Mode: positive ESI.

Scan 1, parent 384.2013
strong (>30%): 116.071 [C5H10NO2+] 131.070 [C6H11O3+] 218.102 [C9H16NO5+]
medium (5-30%): 88.076 [C4H10NO+] 145.086 [C7H13O3+] 146.081 [C6H12NO3+] 159.117 [C12H15+] 173.096 [C12H13O+] 174.076 [C7H12NO4+] 175.112 [C12H15O+] 177.087 200.092 [C9H14NO4+] 205.122 [C13H17O2+] 271.169 [C18H23O2+] 289.143 289.179 303.159 303.195 317.138 317.174 321.169 324.181 [C17H26NO5+] 331.190 335.148 349.163 349.201 367.173 384.202 [C19H30NO7+ (precursor)]
Tentative composition C19H30NO7+. Estimated probability 0.84. Retention time: 478 s.

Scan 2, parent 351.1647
strong (>30%): 81.070 [C6H9+] 113.096 [C7H13O+] 171.102 [C9H15O3+]
medium (5-30%): 79.055 [C6H7+] 85.065 [C5H9O+] 99.081 [C6H11O+] 143.070 [C7H11O3+] 157.086 [C8H13O3+]
weak (<5%): 83.086 93.070 95.050 95.086 107.086 111.081 119.086 133.101 161.096 213.128 231.138 241.122 245.154 255.138 259.133 273.148 301.143 319.154 333.169 333.205
Tentative composition C15H27O9+. Another ion of the same compound would help confirm this. Estimated probability 0.79. Retention time: 480 s.

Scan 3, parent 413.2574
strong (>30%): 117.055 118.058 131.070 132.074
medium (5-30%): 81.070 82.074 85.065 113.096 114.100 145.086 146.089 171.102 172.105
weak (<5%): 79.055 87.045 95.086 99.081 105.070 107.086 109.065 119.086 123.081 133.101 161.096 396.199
Small ions: 171.102 C9H15O3+, 145.086 C7H13O3+, 131.070 C6H11O3+, 117.055 C5H9O3+, 113.096 C7H13O+, 85.065 C5H9O+, 81.070 C6H9+. Formula: undetermined. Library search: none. Retention time: 480 s.

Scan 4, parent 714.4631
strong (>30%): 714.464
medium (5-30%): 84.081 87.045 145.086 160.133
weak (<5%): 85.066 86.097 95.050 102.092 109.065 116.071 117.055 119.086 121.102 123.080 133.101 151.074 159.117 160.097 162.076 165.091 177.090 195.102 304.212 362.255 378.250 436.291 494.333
Formula candidates: C34H68NO14+ (85% of fragment height). Under C34H68NO14+: peaks explained: 494.333 C24H48NO9+, 436.291 C21H42NO8+, 378.250 C18H36NO7+, 362.255 C18H36NO6+, 304.212 C15H30NO5+, 195.102 C11H15O3+, 165.091 C10H13O2+, 162.076 C6H12NO4+, 160.133 C8H18NO2+, 160.097 C7H14NO3+, 159.117 C12H15+, 145.086 C7H13O3+, 133.101 C10H13+, 123.080 C8H11O+, 121.102 C9H13+, 119.086 C9H11+, 117.055 C5H9O3+, 109.065 C7H9O+, 95.050 C6H7O+, 87.045 C4H7O2+, 85.066 C5H9O+. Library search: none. Retention time: 481 s.

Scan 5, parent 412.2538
strong (>30%): 117.055 [C5H9O3+] 171.101 [C9H15O3+]
medium (5-30%): 81.070 [C6H9+] 113.096 [C7H13O+] 131.070 [C6H11O3+] 145.086 [C7H13O3+]
weak (<5%): 79.055 85.065 [C5H9O+] 143.070
Tentative composition C18H38NO9+. The call may need more than this one scan. Estimated probability 0.67. Retention time: 483 s.

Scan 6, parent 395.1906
strong (>30%): 117.055 [C5H9O3+] 171.102 [C9H15O3+]
medium (5-30%): 79.055 [C6H7+] 81.070 [C6H9+] 85.065 [C5H9O+] 113.096 [C7H13O+] 145.086 [C7H13O3+]
weak (<5%): 93.070 95.086 99.081 107.086 119.086 121.101 123.081 133.101 135.080 [C9H11O+] 143.070 145.101 149.096 159.117 161.096 285.149 299.164 317.175 345.169 346.169 395.189 [C17H31O10+ (precursor)]
Tentative composition C17H31O10+. Another ion of the same compound would help confirm this. Estimated probability 0.87. Retention time: 484 s.

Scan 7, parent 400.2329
strong (>30%): 117.055 [C5H9O3+] 255.138 [C17H19O2+] 263.081 287.128 [C17H19O4+] 287.164 [C18H23O3+] 301.144 [C18H21O4+] 315.159 [C19H23O4+] 333.169 347.185 [C20H27O5+] 365.196 [C20H29O6+]
medium (5-30%): 95.086 [C7H11+] 107.086 [C8H11+] 119.086 [C9H11+] 123.081 [C8H11O+] 147.080 [C10H11O+] 149.096 [C10H13O+] 213.127 [C15H17O+] 227.143 231.138 245.153 273.149 [C17H21O3+] 275.128 283.133 [C18H19O3+] 305.175 [C18H25O4+] 319.154 [C18H23O5+] 319.191 [C19H27O4+] 351.142 351.181 [C19H27O6+]
Ion C20H34NO7+, likely [M+NH4]+ of C20H30O7; structure open. Estimated probability 0.95. Retention time: 487 s.

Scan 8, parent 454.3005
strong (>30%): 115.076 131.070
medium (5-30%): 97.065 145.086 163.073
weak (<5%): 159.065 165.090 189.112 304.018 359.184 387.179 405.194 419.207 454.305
Formula candidates: C21H44NO9+ (65% of fragment height). If right, neutral C21H40O9, [M+NH4]+. Under C21H44NO9+: main product ions: 145.086 C7H13O3+, 131.070 C6H11O3+, 115.076 C6H11O2+, 97.065 C6H9O+. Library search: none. Retention time: 489 s.

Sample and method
Source given for the study: environmental samples
MS platform: Q Exactive
Preparation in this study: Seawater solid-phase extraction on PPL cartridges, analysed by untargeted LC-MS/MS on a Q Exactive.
Material: coastal sea water DOM
Extract: PPL solid-phase extraction
Project: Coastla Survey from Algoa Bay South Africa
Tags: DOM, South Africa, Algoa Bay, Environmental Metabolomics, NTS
